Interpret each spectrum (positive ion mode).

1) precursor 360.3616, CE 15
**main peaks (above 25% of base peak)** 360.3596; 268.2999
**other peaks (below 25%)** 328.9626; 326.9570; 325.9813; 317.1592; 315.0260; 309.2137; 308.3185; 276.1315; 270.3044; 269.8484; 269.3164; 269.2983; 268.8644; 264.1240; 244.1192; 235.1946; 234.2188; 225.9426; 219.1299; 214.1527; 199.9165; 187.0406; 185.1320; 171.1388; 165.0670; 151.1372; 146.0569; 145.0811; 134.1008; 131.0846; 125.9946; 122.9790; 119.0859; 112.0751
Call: Tentatively Cetalkonium, CCCCCCCCCCCCCCCC[N+](C)(C)Cc1ccccc1 or a related isomer (C25H46N, [M]+). Class: Benzene and substituted derivatives. tR 1014 s.
Possible structures for C25H46N [M]+ (probability): Cetalkonium, CCCCCCCCCCCCCCCC[N+](C)(C)Cc1ccccc1 (56%); benzyl-diethyl-tetradecylazanium, CCCCCCCCCCCCCC[N+](CC)(CC)Cc1ccccc1 (3%); none of these (41%)
Peak formulas, by exact mass: 119.0859 C9H11+; 268.2999 C18H38N+ (loss of C7H8); 360.3596 C25H46N+ precursor

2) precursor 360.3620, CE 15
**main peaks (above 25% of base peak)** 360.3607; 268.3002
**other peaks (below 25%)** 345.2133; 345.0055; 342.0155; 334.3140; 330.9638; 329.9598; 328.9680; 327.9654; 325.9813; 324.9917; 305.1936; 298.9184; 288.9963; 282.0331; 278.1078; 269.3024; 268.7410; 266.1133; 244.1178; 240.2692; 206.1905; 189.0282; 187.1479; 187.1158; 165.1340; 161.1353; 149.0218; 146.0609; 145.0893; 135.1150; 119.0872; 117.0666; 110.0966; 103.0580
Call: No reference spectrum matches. Tentative formulas, best first: C25H46N+ (score 0.13, explains 32%). Fragments with one fitting formula: 110.0966 C7H12N+. tR 999 s.

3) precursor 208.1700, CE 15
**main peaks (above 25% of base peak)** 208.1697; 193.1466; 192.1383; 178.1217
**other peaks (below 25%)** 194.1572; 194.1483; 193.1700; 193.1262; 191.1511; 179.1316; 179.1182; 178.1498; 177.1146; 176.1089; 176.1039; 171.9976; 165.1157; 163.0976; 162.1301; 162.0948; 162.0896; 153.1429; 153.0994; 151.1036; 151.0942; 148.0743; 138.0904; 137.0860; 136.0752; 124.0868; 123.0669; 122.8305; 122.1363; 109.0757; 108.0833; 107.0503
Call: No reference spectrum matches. Tentative formulas, best first: C13H22NO+ (score 0.28, explains 37%). tR 1005 s.

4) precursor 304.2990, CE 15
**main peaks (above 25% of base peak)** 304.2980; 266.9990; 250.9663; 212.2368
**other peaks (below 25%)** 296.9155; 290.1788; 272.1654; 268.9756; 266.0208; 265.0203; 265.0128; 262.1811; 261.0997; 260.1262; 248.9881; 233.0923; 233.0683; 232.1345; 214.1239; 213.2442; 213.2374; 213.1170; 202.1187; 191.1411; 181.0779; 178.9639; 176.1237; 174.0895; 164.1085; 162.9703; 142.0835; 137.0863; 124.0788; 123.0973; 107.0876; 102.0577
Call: Ion formula probably C21H38N+. tR 935 s.

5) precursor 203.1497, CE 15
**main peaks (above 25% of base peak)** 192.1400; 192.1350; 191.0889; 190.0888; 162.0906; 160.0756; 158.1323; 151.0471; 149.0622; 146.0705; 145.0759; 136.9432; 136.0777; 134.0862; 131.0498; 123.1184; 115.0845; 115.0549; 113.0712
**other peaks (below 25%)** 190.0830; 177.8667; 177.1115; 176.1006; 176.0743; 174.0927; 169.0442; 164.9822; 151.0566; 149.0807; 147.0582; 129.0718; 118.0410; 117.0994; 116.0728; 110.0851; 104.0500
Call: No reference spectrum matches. No formula scored well. Fragments with one fitting formula: 113.0712 C5H9N2O+. tR 985 s.

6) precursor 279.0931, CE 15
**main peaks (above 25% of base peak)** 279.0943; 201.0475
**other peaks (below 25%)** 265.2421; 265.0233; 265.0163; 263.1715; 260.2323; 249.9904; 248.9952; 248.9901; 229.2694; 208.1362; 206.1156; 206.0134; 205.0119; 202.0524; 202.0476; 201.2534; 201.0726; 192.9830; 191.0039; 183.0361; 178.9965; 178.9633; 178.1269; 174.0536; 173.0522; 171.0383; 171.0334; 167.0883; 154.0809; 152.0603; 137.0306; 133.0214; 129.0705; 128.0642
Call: [M+H]+ of C18H15OP; best candidate, uncertain: Triphenylphosphine oxide, O=P(c1ccccc1)(c1ccccc1)c1ccccc1. Class: Benzene and substituted derivatives. This scan alone may not settle the call. tR 997 s.
Possible structures for C18H15OP [M+H]+ (probability): Triphenylphosphine oxide, O=P(c1ccccc1)(c1ccccc1)c1ccccc1 (69%); none of these (31%)
Peak formulas, by exact mass: 201.0475 C12H10OP+ (loss of C6H6); 279.0943 C18H16OP+ precursor

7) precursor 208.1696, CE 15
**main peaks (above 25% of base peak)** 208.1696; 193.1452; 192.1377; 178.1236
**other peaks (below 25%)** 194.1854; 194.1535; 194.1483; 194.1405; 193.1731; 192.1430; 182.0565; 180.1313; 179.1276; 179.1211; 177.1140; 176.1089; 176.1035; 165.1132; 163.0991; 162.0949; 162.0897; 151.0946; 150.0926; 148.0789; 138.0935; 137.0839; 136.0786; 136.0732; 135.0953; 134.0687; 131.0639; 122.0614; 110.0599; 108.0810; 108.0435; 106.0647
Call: Ion formula probably C13H22NO+. This ion alone may not settle the call. tR 990 s.

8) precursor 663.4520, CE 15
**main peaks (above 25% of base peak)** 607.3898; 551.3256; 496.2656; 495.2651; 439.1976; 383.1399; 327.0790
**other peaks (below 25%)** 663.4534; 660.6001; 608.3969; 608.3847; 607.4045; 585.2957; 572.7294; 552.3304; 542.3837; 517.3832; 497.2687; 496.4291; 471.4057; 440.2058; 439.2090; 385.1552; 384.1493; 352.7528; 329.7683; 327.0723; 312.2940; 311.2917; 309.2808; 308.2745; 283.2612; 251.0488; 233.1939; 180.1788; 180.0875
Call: The ion is C42H64O4P+. This scan alone may not settle the call. tR 994 s.

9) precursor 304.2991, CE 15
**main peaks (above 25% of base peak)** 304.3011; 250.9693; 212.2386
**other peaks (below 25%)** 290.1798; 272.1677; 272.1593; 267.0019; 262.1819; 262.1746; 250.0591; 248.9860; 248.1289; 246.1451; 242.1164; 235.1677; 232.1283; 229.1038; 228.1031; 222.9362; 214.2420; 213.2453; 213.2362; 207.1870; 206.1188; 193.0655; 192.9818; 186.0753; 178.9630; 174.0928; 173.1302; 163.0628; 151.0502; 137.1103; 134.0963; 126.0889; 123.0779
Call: Tentatively Benzododecinium, CCCCCCCCCCCC[N+](C)(C)Cc1ccccc1 or a related isomer (C21H38N, [M]+). tR 1001 s.

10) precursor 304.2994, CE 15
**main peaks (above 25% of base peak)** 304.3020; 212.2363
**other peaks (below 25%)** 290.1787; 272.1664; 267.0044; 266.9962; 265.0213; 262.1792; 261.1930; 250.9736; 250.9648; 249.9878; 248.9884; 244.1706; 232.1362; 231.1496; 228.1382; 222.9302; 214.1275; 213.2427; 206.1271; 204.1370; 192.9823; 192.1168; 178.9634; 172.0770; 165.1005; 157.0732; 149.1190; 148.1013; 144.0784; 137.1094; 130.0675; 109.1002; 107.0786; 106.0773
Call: Ion formula probably C21H38N+. tR 984 s.

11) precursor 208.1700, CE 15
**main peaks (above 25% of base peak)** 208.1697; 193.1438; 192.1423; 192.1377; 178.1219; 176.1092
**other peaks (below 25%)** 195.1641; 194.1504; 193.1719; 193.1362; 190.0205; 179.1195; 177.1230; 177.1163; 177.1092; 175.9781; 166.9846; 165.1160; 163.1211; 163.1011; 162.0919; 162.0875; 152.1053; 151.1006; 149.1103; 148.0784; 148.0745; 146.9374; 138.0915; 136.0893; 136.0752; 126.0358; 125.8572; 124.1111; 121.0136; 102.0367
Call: Ion formula probably C13H22NO+. This scan alone may not settle the call. tR 942 s.

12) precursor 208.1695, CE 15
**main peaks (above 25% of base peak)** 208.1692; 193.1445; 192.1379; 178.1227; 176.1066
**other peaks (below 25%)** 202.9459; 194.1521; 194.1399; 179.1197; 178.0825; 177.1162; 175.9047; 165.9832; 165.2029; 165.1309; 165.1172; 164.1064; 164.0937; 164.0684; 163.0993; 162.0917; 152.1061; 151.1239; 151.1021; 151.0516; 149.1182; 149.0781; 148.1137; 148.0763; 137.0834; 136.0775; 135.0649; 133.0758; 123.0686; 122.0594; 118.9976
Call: The ion is C13H22NO+. This scan alone may not settle the call. tR 957 s.

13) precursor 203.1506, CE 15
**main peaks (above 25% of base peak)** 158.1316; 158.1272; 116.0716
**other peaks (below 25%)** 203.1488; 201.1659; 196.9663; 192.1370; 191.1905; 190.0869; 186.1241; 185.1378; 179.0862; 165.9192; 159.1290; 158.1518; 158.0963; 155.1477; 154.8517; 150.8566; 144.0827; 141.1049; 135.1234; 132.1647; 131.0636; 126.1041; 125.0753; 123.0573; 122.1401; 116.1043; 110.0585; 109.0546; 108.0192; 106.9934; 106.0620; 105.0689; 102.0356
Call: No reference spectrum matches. No formula scored well. Fragments with one fitting formula: 116.0716 C5H10NO2+. tR 934 s.

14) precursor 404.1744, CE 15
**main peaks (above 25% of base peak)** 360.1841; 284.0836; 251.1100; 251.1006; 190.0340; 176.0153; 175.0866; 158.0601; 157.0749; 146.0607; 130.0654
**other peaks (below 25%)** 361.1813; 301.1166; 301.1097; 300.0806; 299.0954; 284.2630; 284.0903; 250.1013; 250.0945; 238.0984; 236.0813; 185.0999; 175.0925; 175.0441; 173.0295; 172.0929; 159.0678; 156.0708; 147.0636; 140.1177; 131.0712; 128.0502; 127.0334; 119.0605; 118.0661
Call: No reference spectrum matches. No formula scored well. Fragments with one fitting formula: 130.0654 C9H8N+, 128.0502 C9H6N+, 119.0605 C7H7N2+, 118.0661 C8H8N+. Often a marker: 130.0654 (indole methylene); isomers are possible. tR 939 s.

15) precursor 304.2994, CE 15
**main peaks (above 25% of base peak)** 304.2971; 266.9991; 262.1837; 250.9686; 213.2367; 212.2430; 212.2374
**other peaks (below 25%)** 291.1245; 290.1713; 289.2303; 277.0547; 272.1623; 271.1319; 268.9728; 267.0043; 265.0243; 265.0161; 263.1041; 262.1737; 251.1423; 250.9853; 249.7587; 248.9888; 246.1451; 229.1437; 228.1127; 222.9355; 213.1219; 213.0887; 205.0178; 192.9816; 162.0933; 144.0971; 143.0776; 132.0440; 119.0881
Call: Tentatively Benzododecinium, CCCCCCCCCCCC[N+](C)(C)Cc1ccccc1 or a related isomer (C21H38N, [M]+). Some main peaks are unassigned, so the spectrum may be mixed. tR 970 s.

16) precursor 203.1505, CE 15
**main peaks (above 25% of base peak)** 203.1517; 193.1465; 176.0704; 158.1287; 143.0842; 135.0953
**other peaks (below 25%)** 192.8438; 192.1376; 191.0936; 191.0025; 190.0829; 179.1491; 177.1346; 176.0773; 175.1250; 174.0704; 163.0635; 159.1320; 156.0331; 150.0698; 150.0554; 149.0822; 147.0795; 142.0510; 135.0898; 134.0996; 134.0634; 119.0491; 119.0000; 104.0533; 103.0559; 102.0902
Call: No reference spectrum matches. No formula scored well. Losses from the precursor: CH3NO to 158.1287, C5H8 to 135.0898. Fragments with one fitting formula: 158.1287 C7H16N3O+. tR 967 s.

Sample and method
MS platform: Waters SYNAPT G2-S
